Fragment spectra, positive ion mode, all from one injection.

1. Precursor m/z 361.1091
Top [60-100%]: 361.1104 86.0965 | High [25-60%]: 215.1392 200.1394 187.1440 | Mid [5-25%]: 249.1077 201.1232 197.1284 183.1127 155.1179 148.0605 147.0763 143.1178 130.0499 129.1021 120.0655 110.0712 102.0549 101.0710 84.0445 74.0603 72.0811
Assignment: Fragments with one fitting formula: 130.0499 C5H8NO3+, 120.0655 C4H10NO3+, 102.0549 C4H8NO2+, 101.0710 C4H9N2O+, 86.0965 C5H12N+, 84.0445 C4H6NO+, 74.0603 C3H8NO+, 72.0811 C4H10N+. No formula scored well. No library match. RT 0.5 min.

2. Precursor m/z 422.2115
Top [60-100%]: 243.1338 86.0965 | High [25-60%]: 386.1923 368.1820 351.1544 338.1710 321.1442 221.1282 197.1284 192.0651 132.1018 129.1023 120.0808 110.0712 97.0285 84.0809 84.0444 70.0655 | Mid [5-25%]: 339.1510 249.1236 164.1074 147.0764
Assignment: Losses from the precursor: 2 H2O to 386.1923, 3 H2O to 368.1820. Fragments with one fitting formula: 120.0808 C8H10N+, 86.0965 C5H12N+, 84.0809 C5H10N+, 84.0444 C4H6NO+, 70.0655 C4H8N+. Tentative formulas, best first: C21H32N3O4S+ (94% of fragment height); C17H32N3O9+ (100% of fragment height). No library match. RT 0.5 min.

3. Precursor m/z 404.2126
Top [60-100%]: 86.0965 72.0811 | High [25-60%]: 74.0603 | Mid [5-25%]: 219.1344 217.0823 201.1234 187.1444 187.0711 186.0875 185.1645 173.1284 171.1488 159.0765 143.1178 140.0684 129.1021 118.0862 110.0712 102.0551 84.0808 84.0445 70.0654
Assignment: Fragments with one fitting formula: 118.0862 C5H12NO2+, 102.0551 C4H8NO2+, 86.0965 C5H12N+, 84.0808 C5H10N+, 84.0445 C4H6NO+, 74.0603 C3H8NO+, 72.0811 C4H10N+, 70.0654 C4H8N+. No formula scored well. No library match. RT 0.5 min.

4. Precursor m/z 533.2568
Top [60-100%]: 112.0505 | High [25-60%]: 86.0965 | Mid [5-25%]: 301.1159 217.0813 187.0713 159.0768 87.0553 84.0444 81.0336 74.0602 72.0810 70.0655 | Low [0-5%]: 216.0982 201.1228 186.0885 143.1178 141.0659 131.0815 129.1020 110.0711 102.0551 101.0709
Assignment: Fragments with one fitting formula: 87.0553 C3H7N2O+, 86.0965 C5H12N+, 84.0444 C4H6NO+, 74.0602 C3H8NO+, 72.0810 C4H10N+, 70.0655 C4H8N+. No formula scored well. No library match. RT 0.6 min.

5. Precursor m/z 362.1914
Top [60-100%]: 86.0965 [C5H12N+] | High [25-60%]: 215.1392 [C10H19N2O3+] 187.1440 [C9H19N2O2+] | Mid [5-25%]: 304.0921 278.1129 [C13H16N3O4+ (loss of C2H12O3)] 243.1338 [C11H19N2O4+] 231.0978 [C9H15N2O5+] 216.1431 213.0869 [C9H13N2O4+] 197.1282 [C10H17N2O2+] 148.0604 [C5H10NO4+] 143.1176 [C7H15N2O+] 120.0656 [C4H10NO3+] 102.0548 [C4H8NO2+] 101.0709 [C4H9N2O+] 87.0998 86.0350 84.0809 [C5H10N+] 84.0445 [C4H6NO+] 74.0603 [C3H8NO+] 72.0811 [C4H10N+] 70.0654 [C4H8N+]
Assignment: Tentatively Leu-Thr-Glu, CC(C)CC(N)C(=O)NC(C(=O)NC(CCC(=O)O)C(=O)O)C(C)O or a related isomer (C15H27N3O7, [M+H]+). RT 0.6 min.
Chance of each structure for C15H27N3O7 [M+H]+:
  9% Leu-Glu-Thr, CC(C)CC(N)C(=O)NC(CCC(=O)O)C(=O)NC(C(=O)O)C(C)O
  5% Ile-Glu-Thr, CCC(C)C(N)C(=O)NC(CCC(=O)O)C(=O)NC(C(=O)O)C(C)O
  4% Leu-Thr-Glu, CC(C)CC(N)C(=O)NC(C(=O)NC(CCC(=O)O)C(=O)O)C(C)O
  82% other

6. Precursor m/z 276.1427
Top [60-100%]: 159.0277 [C6H7O5+] 143.1179 86.0965 [C5H12N+] | High [25-60%]: 276.1433 [precursor] 258.1322 [C12H20NO5+ (loss of H2O)] 230.1385 [C11H20NO4+ (loss of CH2O2)] 173.1284 131.0814 | Mid [5-25%]: 212.1278 [C11H18NO3+ (loss of CH2O2 + H2O)] 201.1230 171.1127 159.0764 132.1018 [C6H14NO2+] 129.1021 118.0862 [C5H12NO2+] 97.0284 [C5H5O2+] 88.0394 [C3H6NO2+] 84.0808 [C5H10N+] 74.0603 [C3H8NO+] 72.0811 [C4H10N+] 70.0654 [C4H8N+] 60.0448 [C2H6NO+]
Assignment: Ion formula probably C12H22NO6+. A better scan would help confirm this. RT 0.5 min.

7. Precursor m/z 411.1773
Top [60-100%]: 136.0757 [C8H10NO+] | High [25-60%]: 375.1575 [C19H23N2O6+ (loss of 2 H2O)] 327.1367 235.1440 [C13H19N2O2+] 72.0811 [C4H10N+] | Mid [5-25%]: 393.1674 [C19H25N2O7+ (loss of H2O)] 357.1471 280.1181 [C14H18NO5+] 263.1391 [C14H19N2O3+] 250.1070 [C13H16NO4+] 231.0977 [C9H15N2O5+] 216.1229 [C10H18NO4+] 203.1028 [C8H15N2O4+] 182.0806 [C9H12NO3+] 150.0912 [C9H12NO+] 137.0790 120.0804 [C8H10N+] 116.0705 [C5H10NO2+] 86.0965 [C5H12N+] 84.0808 [C5H10N+] 74.0604 [C3H8NO+] 70.0655 [C4H8N+]
Assignment: Ion formula probably C19H27N2O8+. A better scan would help confirm this. RT 0.6 min.
Chance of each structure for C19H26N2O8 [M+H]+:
  11% O=C(O)C1CCCN1C(=O)C(Cc1ccc(O)cc1)NCC1(O)OCC(O)C1O (in silico)
  89% other

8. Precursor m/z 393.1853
Top [60-100%]: 339.1546 [C16H23N2O6+ (loss of 3 H2O)] | High [25-60%]: 200.1278 [C10H18NO3+] 164.1070 [C10H14NO+] 86.0965 [C5H12N+] | Mid [5-25%]: 375.1760 [C16H27N2O8+ (loss of H2O)] 357.1656 [C16H25N2O7+ (loss of 2 H2O)] 340.1576 338.1713 226.0698 182.1175 [C10H16NO2+] 179.0338 [C9H7O4+] 178.0497 [C9H8NO3+] 166.1226 [C10H16NO+] 149.0234 [C8H5O3+] 140.0682 120.0806 [C8H10N+] 96.0443 [C5H6NO+] 84.0809 [C5H10N+] 84.0445 [C4H6NO+] 81.0335 [C5H5O+] 72.0811 [C4H10N+] 70.0653 [C4H8N+]
Assignment: C16H29N2O9+; most likely C16H28N2O9 as [M+H]+. No structure assigned. RT 0.5 min.

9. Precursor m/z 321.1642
Top [60-100%]: 267.1335 [C13H19N2O4+ (loss of 3 H2O)] | High [25-60%]: 150.0913 [C9H12NO+] 86.0965 [C5H12N+] 72.0810 [C4H10N+] | Mid [5-25%]: 303.1544 [C13H23N2O6+ (loss of H2O)] 285.1440 [C13H21N2O5+ (loss of 2 H2O)] 268.1369 239.1385 [C12H19N2O3+ (loss of CH6O4)] 221.1286 [C12H17N2O2+] 201.1229 [C9H17N2O3+] 199.1075 [C9H15N2O3+] 189.1232 [C8H17N2O3+] 187.1440 [C9H19N2O2+] 186.1124 [C9H16NO3+] 173.1284 [C8H17N2O2+] 158.0812 [C7H12NO3+] 132.1019 [C6H14NO2+] 124.0757 [C7H10NO+] 122.0600 [C7H8NO+] 113.0709 [C5H9N2O+] 112.0505 84.0809 [C5H10N+]
Assignment: C13H25N2O7+; most likely C13H24N2O7 as [M+H]+. No structure assigned. A better scan would help confirm this. RT 0.4 min.

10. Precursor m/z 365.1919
Top [60-100%]: 311.1593 [C15H23N2O5+ (loss of 3 H2O)] 281.1490 [C14H21N2O4+ (loss of CH8O4)] 164.1070 [C10H14NO+] 86.0965 [C5H12N+] | High [25-60%]: 329.1701 [C15H25N2O6+ (loss of 2 H2O)] 200.1279 [C10H18NO3+] | Mid [5-25%]: 347.1811 [C15H27N2O7+ (loss of H2O)] 312.1623 293.1484 [C15H21N2O4+ (loss of H8O4)] 282.1523 230.1386 [C11H20NO4+] 203.1390 [C9H19N2O3+] 198.0757 [C9H12NO4+] 196.1330 [C11H18NO2+] 182.1174 [C10H16NO2+] 168.0656 [C8H10NO3+] 166.1226 [C10H16NO+] 138.0549 [C7H8NO2+] 126.0549 [C6H8NO2+] 110.0711 96.0443 [C5H6NO+] 81.0336 [C5H5O+]
Assignment: C15H29N2O8+; most likely C15H28N2O8 as [M+H]+. No structure assigned. RT 0.4 min.

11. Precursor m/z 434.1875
Top [60-100%]: 434.1889 [precursor] | High [25-60%]: 169.0971 [C8H13N2O2+] | Mid [5-25%]: 416.1778 [C17H30N5O3S2+ (loss of H2O)] 323.1566 [C12H27N4O2S2+] 306.1292 201.0691 137.0458 127.0865 [C6H11N2O+] 86.0964 [C5H12N+] 72.0811 [C4H10N+] 70.0654 [C4H8N+] | Low [0-5%]: 392.1783 [C15H30N5O3S2+ (loss of C2H2O)] 272.1418 [C12H22N3O2S+] 257.1969 [C12H25N4O2+] 240.1702 [C12H22N3O2+] 235.0568 183.1127 [C9H15N2O2+] 159.0586 [C6H11N2OS+] 151.0867 [C8H11N2O+] 112.1120 [C7H14N+] 112.0393 [C5H6NO2+] 84.0809 [C5H10N+]
Assignment: C17H32N5O4S2+; most likely C17H31N5O4S2 as [M+H]+. No structure assigned. Class: Carboxylic acids and derivatives. RT 0.4 min.

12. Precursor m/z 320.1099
Top [60-100%]: 320.1101 [precursor] 173.1285 | High [25-60%]: 230.0788 [C11H13NNaO3+ (loss of C3H6O3)] 86.0965 [C5H12N+] | Mid [5-25%]: 302.0982 [C14H17NNaO5+ (loss of H2O)] 267.1335 240.0993 [C13H15NNaO2+ (loss of CH4O4)] 201.1233 200.1277 [C10H18NO3+] 188.0681 [C9H11NNaO2+] 186.1687 174.1320 171.0502 164.1070 [C10H14NO+] 155.1178 120.0656 [C4H10NO3+] 113.0209 [C3H6NaO3+] 87.0998 87.0553 72.0810 [C4H10N+] | Low [0-5%]: 302.1707 60.0448 [C2H6NO+]
Assignment: C14H19NNaO6+; most likely C14H19NO6 as [M+Na]+. No structure assigned. RT 0.6 min.
Chance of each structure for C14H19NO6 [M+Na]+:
  15% O=C(O)C(Cc1ccccc1)NCC(=O)C(O)C(O)CO
  5% O=CC(NC(Cc1ccccc1)C(=O)O)C(O)C(O)CO (in silico)
  80% other

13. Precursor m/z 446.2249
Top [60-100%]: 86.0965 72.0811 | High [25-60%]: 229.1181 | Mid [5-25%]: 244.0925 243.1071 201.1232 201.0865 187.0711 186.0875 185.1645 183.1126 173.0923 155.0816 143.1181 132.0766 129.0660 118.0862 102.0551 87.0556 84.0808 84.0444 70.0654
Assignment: Fragments with one fitting formula: 118.0862 C5H12NO2+, 102.0551 C4H8NO2+, 87.0556 C3H7N2O+, 86.0965 C5H12N+, 84.0808 C5H10N+, 84.0444 C4H6NO+, 72.0811 C4H10N+, 70.0654 C4H8N+. No formula scored well. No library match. RT 0.6 min.

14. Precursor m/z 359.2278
Top [60-100%]: 147.0763 [C5H11N2O3+] 86.0965 [C5H12N+] | High [25-60%]: 185.1648 [C10H21N2O+] 130.0498 [C5H8NO3+] 72.0810 [C4H10N+] | Mid [5-25%]: 260.1601 [C11H22N3O4+ (loss of C5H9NO)] 229.0931 [C8H13N4O4+] 213.1596 [C11H21N2O2+] 212.0665 199.1806 [C11H23N2O+] 184.0715 [C7H10N3O3+] 183.1493 [C10H19N2O+] 166.0862 [C9H12NO2+] 148.0800 129.1021 [C6H13N2O+] 120.0806 [C8H10N+] 110.0712 [C5H8N3+] 101.0709 [C4H9N2O+] 87.0554 [C3H7N2O+] 84.0809 [C5H10N+] 84.0445 [C4H6NO+] 70.0654 [C4H8N+]
Assignment: C16H31N4O5+; most likely C16H30N4O5 as [M+H]+. No structure assigned. RT 0.6 min.
Chance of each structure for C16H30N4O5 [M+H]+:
  21% Val-Leu-Gln, CC(C)CC(NC(=O)C(N)C(C)C)C(=O)NC(CCC(N)=O)C(=O)O
  12% Val-Ile-Gln, CCC(C)C(NC(=O)C(N)C(C)C)C(=O)NC(CCC(N)=O)C(=O)O
  67% other

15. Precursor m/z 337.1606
Top [60-100%]: 253.1181 [C12H17N2O4+ (loss of CH8O4)] | High [25-60%]: 301.1385 [C13H21N2O6+ (loss of 2 H2O)] 283.1282 [C13H19N2O5+ (loss of 3 H2O)] 150.0914 [C9H12NO+] 112.0505 72.0811 [C4H10N+] | Mid [5-25%]: 320.1311 319.1494 [C13H23N2O7+ (loss of H2O)] 284.1315 254.1198 237.1226 [C12H17N2O3+] 237.0870 [C11H13N2O4+] 207.1128 [C11H15N2O2+] 186.1124 [C9H16NO3+] 175.1070 [C7H15N2O3+] 154.0498 [C7H8NO3+] 132.1019 [C6H14NO2+] 129.1022 [C6H13N2O+] 97.0285 [C5H5O2+] 86.0965 [C5H12N+] 84.0809 [C5H10N+] 70.0654 [C4H8N+]
Assignment: Ion formula probably C13H25N2O8+. This ion alone may not settle the call. RT 0.4 min.

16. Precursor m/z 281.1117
Top [60-100%]: 120.0807 [C8H10N+] | High [25-60%]: 150.0774 | Mid [5-25%]: 281.1107 [precursor] 166.0726 136.0617 121.0841 | Low [0-5%]: 234.1124 210.0735 86.0965 [C5H12N+] 84.0808 [C5H10N+] 70.0654 [C4H8N+]
Assignment: Tentatively H-phe-asp-oh, NC(Cc1ccccc1)C(=O)NC(CC(=O)O)C(=O)O or a related isomer (C13H16N2O5, [M+H]+). RT 0.5 min.
Chance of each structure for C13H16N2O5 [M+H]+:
  70% H-phe-asp-oh, NC(Cc1ccccc1)C(=O)NC(CC(=O)O)C(=O)O
  30% other

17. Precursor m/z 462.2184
Top [60-100%]: 86.0965 [C5H12N+] | Mid [5-25%]: 242.0999 230.0775 [C8H12N3O5+] 229.1191 [C10H17N2O4+] 228.1343 [C10H18N3O3+] 217.0819 [C8H13N2O5+] 216.0985 [C8H14N3O4+] 215.1385 [C10H19N2O3+] 201.1234 [C9H17N2O3+] 200.1396 [C9H18N3O2+] 187.1442 [C9H19N2O2+] 183.1132 [C9H15N2O2+] 173.1282 [C8H17N2O2+] 159.0763 [C6H11N2O3+] 157.1340 [C8H17N2O+] 143.1178 [C7H15N2O+] 102.0551 [C4H8NO2+] 87.0553 [C3H7N2O+] 84.0445 [C4H6NO+] 74.0604 [C3H8NO+] 72.0810 [C4H10N+] 70.0655 [C4H8N+]
Assignment: Ion formula probably C18H32N5O9+. A better scan would help confirm this. RT 0.6 min.

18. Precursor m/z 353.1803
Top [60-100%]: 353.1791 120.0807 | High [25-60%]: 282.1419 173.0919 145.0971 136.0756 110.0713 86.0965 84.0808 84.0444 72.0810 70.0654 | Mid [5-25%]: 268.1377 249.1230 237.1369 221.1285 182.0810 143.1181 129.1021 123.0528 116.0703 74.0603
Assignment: Fragments with one fitting formula: 120.0807 C8H10N+, 116.0703 C5H10NO2+, 86.0965 C5H12N+, 84.0808 C5H10N+, 84.0444 C4H6NO+, 74.0603 C3H8NO+, 72.0810 C4H10N+, 70.0654 C4H8N+. No formula scored well. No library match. RT 0.6 min.

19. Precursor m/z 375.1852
Top [60-100%]: 86.0965 [C5H12N+] | High [25-60%]: 147.0764 [C5H11N2O3+] | Mid [5-25%]: 245.0763 [C9H13N2O6+] 243.1339 [C11H19N2O4+] 229.1179 [C10H17N2O4+] 228.1346 [C10H18N3O3+] 215.1392 [C10H19N2O3+] 201.1233 [C9H17N2O3+] 200.1394 [C9H18N3O2+] 197.1285 [C10H17N2O2+] 196.1443 [C10H18N3O+] 183.1128 [C9H15N2O2+] 134.0448 [C4H8NO4+] 130.0499 [C5H8NO3+] 129.1021 [C6H13N2O+] 129.0658 [C5H9N2O2+] 118.0863 [C5H12NO2+] 102.0550 [C4H8NO2+] 101.0710 [C4H9N2O+] 84.0810 [C5H10N+] 84.0445 [C4H6NO+] 72.0811 [C4H10N+]
Assignment: Tentatively Leu-Asp-Gln, CC(C)CC(N)C(=O)NC(CC(=O)O)C(=O)NC(CCC(N)=O)C(=O)O or a related isomer (C15H26N4O7, [M+H]+). RT 0.5 min.

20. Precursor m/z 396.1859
Top [60-100%]: 246.1334 [C11H20NO5+] | High [25-60%]: 200.1280 [C10H18NO3+] | Mid [5-25%]: 378.1758 [C16H28NO9+ (loss of H2O)] 332.1698 [C15H26NO7+ (loss of CH2O2 + H2O)] 311.1591 247.1366 228.1230 [C11H18NO4+] 218.1387 [C10H20NO4+] 210.1124 [C11H16NO3+] 182.1175 [C10H16NO2+] 132.1018 [C6H14NO2+] 88.0393 [C3H6NO2+] 86.0965 [C5H12N+] 73.0287 [C3H5O2+] | Low [0-5%]: 379.1790 264.1440 201.1314 164.1070 [C10H14NO+] 144.1019 [C7H14NO2+] 131.0576 115.0389 57.0340 [C3H5O+]
Assignment: C16H30NO10+; most likely C16H29NO10 as [M+H]+. No structure assigned. RT 0.4 min.

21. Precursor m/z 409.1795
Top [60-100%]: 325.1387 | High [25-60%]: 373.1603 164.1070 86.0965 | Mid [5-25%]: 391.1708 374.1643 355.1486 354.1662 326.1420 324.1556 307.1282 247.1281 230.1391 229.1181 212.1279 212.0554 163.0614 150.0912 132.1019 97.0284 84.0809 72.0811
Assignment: Losses from the precursor: H2O to 391.1708, 2 H2O to 373.1603, 3 H2O to 355.1486, C6H10O5 to 247.1281. Fragments with one fitting formula: 86.0965 C5H12N+, 84.0809 C5H10N+, 72.0811 C4H10N+. Tentative formulas, best first: C20H29N2O5S+ (92% of fragment height). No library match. RT 0.4 min.

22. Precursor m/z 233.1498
Top [60-100%]: 74.0603 [C3H8NO+] | High [25-60%]: 187.1440 [C9H19N2O2+ (loss of CH2O2)] 132.1018 [C6H14NO2+] 86.0965 [C5H12N+] | Mid [5-25%]: 233.1495 [precursor] 215.1391 [C10H19N2O3+ (loss of H2O)] 101.0709 [C4H9N2O+] 56.0500 [C3H6N+] | Low [0-5%]: 84.0445 75.0636 72.0811 58.0656
Assignment: C10H21N2O4+; most likely C10H20N2O4 as [M+H]+. No structure assigned. RT 0.5 min.
Chance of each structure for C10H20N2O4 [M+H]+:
  30% Threonylleucine, CC(C)CC(NC(=O)C(N)C(C)O)C(=O)O
  10% Thr-Ile, CCC(C)C(NC(=O)C(N)C(C)O)C(=O)O
  60% other

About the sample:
Source: Mus musculus
Mass spectrometer: Q Exactive
Preparation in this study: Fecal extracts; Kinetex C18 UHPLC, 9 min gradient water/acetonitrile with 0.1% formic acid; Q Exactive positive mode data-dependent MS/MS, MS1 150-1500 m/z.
This injection: strain: C57BL/6N; material: feces; method: C18 UHPLC, Q Exactive, positive mode
Title: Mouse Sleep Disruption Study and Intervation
